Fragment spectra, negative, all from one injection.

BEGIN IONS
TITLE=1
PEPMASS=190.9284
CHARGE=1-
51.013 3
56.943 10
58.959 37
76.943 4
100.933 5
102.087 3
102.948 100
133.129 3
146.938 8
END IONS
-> Likely inorganic or metal-containing ion. Elutes at 1.2 min. CE 35.

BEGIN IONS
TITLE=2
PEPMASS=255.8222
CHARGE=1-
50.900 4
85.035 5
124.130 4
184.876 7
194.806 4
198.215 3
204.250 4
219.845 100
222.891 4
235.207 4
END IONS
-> Likely inorganic or metal-containing ion. This scan alone may not settle the call. Elutes at 1.2 min. CE 35.

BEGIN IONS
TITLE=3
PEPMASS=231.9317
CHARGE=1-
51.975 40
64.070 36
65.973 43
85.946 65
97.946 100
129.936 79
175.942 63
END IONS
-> Likely inorganic or metal-containing ion. Elutes at 1.2 min. CE 35.

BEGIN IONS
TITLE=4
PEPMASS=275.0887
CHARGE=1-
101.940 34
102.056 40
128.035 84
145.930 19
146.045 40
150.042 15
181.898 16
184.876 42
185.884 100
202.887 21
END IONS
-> The ion is C10H15N2O7-. Much of the strong signal is not assigned to this ion. Elutes at 1.2 min. CE 35.

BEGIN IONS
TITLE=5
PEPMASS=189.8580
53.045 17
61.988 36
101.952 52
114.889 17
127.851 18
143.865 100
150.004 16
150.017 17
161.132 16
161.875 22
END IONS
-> Likely inorganic or metal-containing ion. Elutes at 1.2 min. CE 35.

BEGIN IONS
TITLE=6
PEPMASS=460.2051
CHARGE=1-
88.040 35 C3H6NO2-
92.036 31 C2H6NO3-
133.997 33
138.957 30
199.961 29
243.905 30
320.077 33 C15H14NO7-
360.227 33
442.194 38 C18H28N5O8- loss of H2O
460.205 100 C18H30N5O9- (precursor)
END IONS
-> C18H30N5O9-; most likely C18H31N5O9 as [M-H]-. No structure assigned. Likely class: Carboxylic acids and derivatives. This scan alone may not settle the call. Elutes at 1.1 min. CE 35.
Possible structures for C18H31N5O9 [M-H]- (probability): Ala-gamma-Glu-meso-Dap-Ala, CC(N)C(=O)NC(CCC(=O)NC(CCCC(N)C(=O)O)C(=O)NC(C)C(=O)O)C(=O)O: 0.30 | something else: 0.70

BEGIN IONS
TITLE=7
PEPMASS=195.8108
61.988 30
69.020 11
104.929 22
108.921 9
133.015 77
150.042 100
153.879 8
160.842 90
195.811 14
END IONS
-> Likely inorganic or metal-containing ion. This scan alone may not settle the call. Elutes at 1.1 min. CE 35.

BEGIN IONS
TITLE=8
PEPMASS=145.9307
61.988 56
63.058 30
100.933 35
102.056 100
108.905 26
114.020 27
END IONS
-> Likely inorganic or metal-containing ion. This scan alone may not settle the call. Elutes at 1.2 min. CE 35.

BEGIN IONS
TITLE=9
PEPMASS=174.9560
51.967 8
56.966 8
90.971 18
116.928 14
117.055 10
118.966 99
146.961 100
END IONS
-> Likely calcium adduct ion: CaC3H3O6-. Elutes at 1.1 min. CE 35.

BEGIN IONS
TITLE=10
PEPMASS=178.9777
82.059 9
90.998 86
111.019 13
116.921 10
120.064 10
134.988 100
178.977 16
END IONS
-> Mass differences fit CO2 to 134.988. Elutes at 1.2 min. CE 35.

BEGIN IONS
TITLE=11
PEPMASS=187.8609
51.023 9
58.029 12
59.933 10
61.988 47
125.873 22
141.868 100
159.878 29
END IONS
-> Likely inorganic or metal-containing ion. Elutes at 1.2 min. CE 35.

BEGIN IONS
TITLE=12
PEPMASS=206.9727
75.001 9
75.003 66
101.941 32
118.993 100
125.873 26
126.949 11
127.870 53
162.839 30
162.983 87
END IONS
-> Likely inorganic or metal-containing ion. This scan alone may not settle the call. Elutes at 1.2 min. CE 35.

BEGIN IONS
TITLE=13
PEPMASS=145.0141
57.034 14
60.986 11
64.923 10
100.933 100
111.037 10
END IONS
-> Tentative composition C5H5O5-. Much of the strong signal is not assigned to this ion. Elutes at 1.1 min. CE 35.

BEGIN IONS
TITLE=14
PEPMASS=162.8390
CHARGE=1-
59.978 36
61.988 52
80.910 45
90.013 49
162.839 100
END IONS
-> Likely inorganic or metal-containing ion. Elutes at 1.2 min. CE 35.

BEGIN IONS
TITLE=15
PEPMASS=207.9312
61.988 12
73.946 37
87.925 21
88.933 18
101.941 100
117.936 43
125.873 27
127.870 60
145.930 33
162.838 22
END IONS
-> Likely inorganic or metal-containing ion. Elutes at 1.2 min. CE 35.

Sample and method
Sample origin: Vibrio cholerae
Mass spectrometer: Thermo Fusion Orbitrap
Material: bacterial cells
Strain: N16961 background
Method: rp neg
Sample: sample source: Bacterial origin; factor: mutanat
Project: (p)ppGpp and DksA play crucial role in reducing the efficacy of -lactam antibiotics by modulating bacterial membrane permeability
